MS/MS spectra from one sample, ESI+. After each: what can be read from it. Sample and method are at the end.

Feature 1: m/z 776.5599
[(67.055,21) (C5H7+),(79.055,22) (C6H7+),(81.071,15) (C6H9+),(86.097,17) (C5H12N+),(91.055,21) (C7H7+),(93.071,18) (C7H9+),(95.086,13) (C7H11+),(105.070,10) (C8H9+),(125.000,11) (C2H6O4P+),(184.074,100) (C5H15NO4P+),(185.077,11),(385.274,67),(386.279,10),(392.293,29) (C20H43NO4P+)]
-> Best ion formula, uncertain: C45H79NO7P+. Likely class: Glycerophospholipids. (p = 0.85). Eluted at 792 s.

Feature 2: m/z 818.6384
[(60.082,3),(86.097,16) (C5H12N+),(125.000,8),(184.074,100),(185.077,3),(760.586,14),(761.588,4)]
-> Best ion formula, uncertain: C47H90NNaO6P+. This ion alone may not settle the call. (p = 0.78). Eluted at 803 s.

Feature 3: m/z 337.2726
[(55.055,7) (C4H7+),(57.034,7) (C3H5O+),(67.055,31) (C5H7+),(69.071,26) (C5H9+),(79.055,12) (C6H7+),(81.071,36) (C6H9+),(83.086,12) (C6H11+),(91.928,11),(91.934,8),(93.071,11) (C7H9+),(95.086,38) (C7H11+),(103.076,14) (C5H11O2+),(109.102,7) (C8H13+),(337.275,100) (C21H37O3+ (precursor))]
-> Tentatively the lipid MG 18:2 (C21H38O4, [M+H-H2O]+). (p = 0.64). Eluted at 792 s.

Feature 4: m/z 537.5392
[(281.296,23) (C18H37N2+),(282.279,100) (C18H36NO+),(283.283,13),(299.061,4),(299.306,16) (C18H39N2O+),(300.062,4),(537.537,24) (C34H69N2O2+ (precursor))]
-> [M+H]+ of C34H68N2O2; probably N-[2-(hexadecanoylamino)ethyl]hexadecanamide, CCCCCCCCCCCCCCCC(=O)NCCNC(=O)CCCCCCCCCCCCCCC or a near isomer. Likely class: Fatty Acyls. (p = 0.73). Eluted at 794 s.
Ranked candidates for C34H68N2O2 [M+H]+: 73% N-[2-(hexadecanoylamino)ethyl]hexadecanamide, CCCCCCCCCCCCCCCC(=O)NCCNC(=O)CCCCCCCCCCCCCCC; 4% 2-hexyl-N-[2-(2-hexyldecanoylamino)ethyl]decanamide, CCCCCCCCC(CCCCCC)C(=O)NCCNC(=O)C(CCCCCC)CCCCCCCC; 23% none of these

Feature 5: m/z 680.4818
[(57.071,14) (C4H9+ (piece *C(C)(C)C)),(327.078,41) (C18H16O4P+),(383.141,50) (C22H24O4P+),(384.144,7),(439.204,57) (C26H32O4P+),(440.207,9),(495.267,100) (C30H40O4P+),(496.270,18),(551.330,37) (C34H48O4P+),(552.331,8),(607.393,29) (C38H56O4P+),(608.399,6),(663.455,63) (C42H64O4P+),(664.459,17)]
-> [M+NH4]+ of C42H63O4P, probably Tris(2,4-di-tert-butylphenyl)phosphate, CC(C)(C)c1ccc(OP(=O)(Oc2ccc(C(C)(C)C)cc2C(C)(C)C)Oc2ccc(C(C)(C)C)cc2C(C)(C)C)c(C(C)(C)C)c1. Likely class: Organic phosphoric acids and derivatives. (p = 0.85). Eluted at 793 s.
Ranked candidates for C42H63O4P [M+NH4]+: 85% Tris(2,4-di-tert-butylphenyl)phosphate, CC(C)(C)c1ccc(OP(=O)(Oc2ccc(C(C)(C)C)cc2C(C)(C)C)Oc2ccc(C(C)(C)C)cc2C(C)(C)C)c(C(C)(C)C)c1; 15% none of these

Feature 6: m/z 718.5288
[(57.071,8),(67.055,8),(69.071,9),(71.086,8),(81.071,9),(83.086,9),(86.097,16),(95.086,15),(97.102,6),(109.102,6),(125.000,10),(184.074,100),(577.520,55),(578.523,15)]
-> Low-mass fragments fit 109.102 C8H13+, 97.102 C7H13+, 95.086 C7H11+, 86.097 C5H12N+, 83.086 C6H11+, 81.071 C6H9+, 71.086 C5H11+, 69.071 C5H9+, 67.055 C5H7+, 57.071 C4H9+. Formula: undetermined. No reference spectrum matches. Eluted at 784 s.

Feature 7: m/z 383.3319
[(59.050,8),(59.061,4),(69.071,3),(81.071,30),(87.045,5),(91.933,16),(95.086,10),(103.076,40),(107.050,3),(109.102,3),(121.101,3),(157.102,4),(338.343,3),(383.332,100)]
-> Composition C27H43O+; not identified further. A better scan would help confirm this. Eluted at 801 s.

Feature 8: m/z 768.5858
[(57.071,4),(71.086,4),(81.071,4) (C6H9+),(86.097,19) (C5H12N+),(91.055,5) (C7H7+),(95.086,4) (C7H11+),(105.071,3),(125.000,9) (C2H6O4P+),(184.074,100) (C5H15NO4P+),(185.077,3),(341.305,6) (C21H41O3+),(627.536,20) (C41H71O4+),(628.539,6),(768.590,8) (C44H83NO7P+ (precursor))]
-> Best ion formula, uncertain: C44H83NO7P+. Likely class: Glycerophospholipids. (p = 0.85). Eluted at 785 s.

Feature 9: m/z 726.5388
[(57.071,22) (C4H9+),(67.055,44) (C5H7+),(69.071,29) (C5H9+),(71.086,27) (C5H11+),(81.071,40) (C6H9+),(85.102,19) (C6H13+),(88.113,21) (C5H14N+),(93.071,21) (C7H9+),(95.086,33) (C7H11+),(109.102,19) (C8H13+),(337.274,100) (C21H37O3+),(363.290,37) (C23H39O3+),(390.277,43) (C20H41NO4P+),(585.523,54)]
-> Tentatively the lipid PE O-36:4 (C41H76NO7P, [M+H]+). (p = 0.59). Eluted at 786 s.

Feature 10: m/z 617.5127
[(67.055,30) (C5H7+),(69.071,20) (C5H9+),(79.055,13) (C6H7+),(81.071,48) (C6H9+),(83.086,12) (C6H11+),(93.071,23) (C7H9+),(95.086,36) (C7H11+),(107.086,18) (C8H11+),(109.102,13) (C8H13+),(119.086,13) (C9H11+),(121.102,15) (C9H13+),(135.117,12) (C10H15+),(599.509,15) (C39H67O4+),(617.514,100) (C39H69O5+ (precursor))]
-> Best ion formula, uncertain: C39H69O5+. (p = 0.70). Eluted at 790 s.

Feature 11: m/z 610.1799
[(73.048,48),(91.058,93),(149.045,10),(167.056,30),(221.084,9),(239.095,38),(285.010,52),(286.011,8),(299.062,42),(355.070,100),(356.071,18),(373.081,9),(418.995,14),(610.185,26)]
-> Reads as siloxane background ion. (p = 0.95). Eluted at 783 s.

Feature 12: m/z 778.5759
[(57.034,15) (C3H5O+),(57.071,40) (C4H9+),(67.055,15) (C5H7+),(71.086,50) (C5H11+),(85.102,33) (C6H13+),(86.097,12) (C5H12N+),(91.055,11) (C7H7+),(93.071,11) (C7H9+),(95.086,12) (C7H11+),(116.144,58) (C7H18N+),(184.074,76) (C5H15NO4P+),(185.077,14),(637.557,100),(638.562,25)]
-> Best ion formula, uncertain: C45H81NO7P+. Likely class: Glycerophospholipids. (p = 0.80). Eluted at 802 s.

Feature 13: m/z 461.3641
[(57.071,60) (C4H9+),(59.061,24),(71.086,74) (C5H11+),(84.021,3),(85.102,100) (C6H13+),(91.929,21),(91.936,6),(99.117,12) (C7H15+),(102.128,31),(149.024,70) (C8H5O3+),(167.189,3),(299.297,3),(359.027,4),(374.343,4)]
-> [M+H]+ of C29H48O4; a weak lead is CC(C)CCCCCCCCOC(=O)c1ccccc1C(=O)OCCCCCCCC(C)C or something close to it. Likely class: Benzene and substituted derivatives. (p = 0.51). Eluted at 802 s.
Ranked candidates for C29H48O4 [M+H]+: 10% CC(C)CCCCCCCCOC(=O)c1ccccc1C(=O)OCCCCCCCC(C)C; 8% 1-O-decyl 2-O-undecyl benzene-1,2-dicarboxylate, CCCCCCCCCCCOC(=O)c1ccccc1C(=O)OCCCCCCCCCC; 5% CC(C)CCCCCCCCCCOC(=O)c1ccccc1C(=O)OCCCCCC(C)C; 4% 1-O-decyl 2-O-(9-methyldecyl) benzene-1,2-dicarboxylate, CCCCCCCCCCOC(=O)c1ccccc1C(=O)OCCCCCCCCC(C)C; 3% 2-O-(8-methylnonyl) 1-O-undecyl benzene-1,2-dicarboxylate, CCCCCCCCCCCOC(=O)c1ccccc1C(=O)OCCCCCCCC(C)C; 70% none of these

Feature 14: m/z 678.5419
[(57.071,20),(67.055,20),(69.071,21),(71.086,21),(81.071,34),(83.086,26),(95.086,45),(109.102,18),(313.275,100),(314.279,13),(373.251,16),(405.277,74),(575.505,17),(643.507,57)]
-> Losses from the precursor: H2O + NH3 to 643.507. Low-mass fragments fit 109.102 C8H13+, 95.086 C7H11+, 83.086 C6H11+, 81.071 C6H9+, 71.086 C5H11+, 69.071 C5H9+, 67.055 C5H7+, 57.071 C4H9+. Formula: undetermined. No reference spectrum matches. Eluted at 797 s.

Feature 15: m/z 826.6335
[(60.082,4) (C3H10N+),(86.097,21) (C5H12N+),(125.000,10) (C2H6O4P+),(184.074,100) (C5H15NO4P+),(185.077,7),(198.089,12) (C6H17NO4P+),(544.341,5) (C28H51NO7P+)]
-> Best ion formula, uncertain: C47H89NO8P+. Likely class: Glycerophospholipids. (p = 0.87). Eluted at 798 s.

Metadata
Species: Homo sapiens
Mass spectrometer: Q-Exactive
Preparation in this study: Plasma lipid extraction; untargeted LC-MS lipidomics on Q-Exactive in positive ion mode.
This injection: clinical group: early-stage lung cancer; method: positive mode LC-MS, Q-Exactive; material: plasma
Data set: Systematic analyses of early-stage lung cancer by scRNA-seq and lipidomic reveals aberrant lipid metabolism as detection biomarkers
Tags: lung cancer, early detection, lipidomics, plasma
